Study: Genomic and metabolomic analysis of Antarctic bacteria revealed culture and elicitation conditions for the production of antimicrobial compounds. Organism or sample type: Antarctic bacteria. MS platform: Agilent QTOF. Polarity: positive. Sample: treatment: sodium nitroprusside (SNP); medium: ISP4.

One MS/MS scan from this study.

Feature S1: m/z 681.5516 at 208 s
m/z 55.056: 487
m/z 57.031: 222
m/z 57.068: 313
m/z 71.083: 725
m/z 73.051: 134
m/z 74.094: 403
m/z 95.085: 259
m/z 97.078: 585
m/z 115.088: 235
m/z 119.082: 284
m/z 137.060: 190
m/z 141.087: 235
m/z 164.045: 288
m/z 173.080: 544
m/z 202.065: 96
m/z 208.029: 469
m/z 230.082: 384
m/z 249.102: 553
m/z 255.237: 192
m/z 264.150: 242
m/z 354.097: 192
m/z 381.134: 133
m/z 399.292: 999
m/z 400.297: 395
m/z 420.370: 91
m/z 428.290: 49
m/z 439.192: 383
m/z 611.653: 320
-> Fragments with one fitting formula: 115.088 C5H11N2O+, 57.068 C4H9+. Formula: undetermined. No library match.
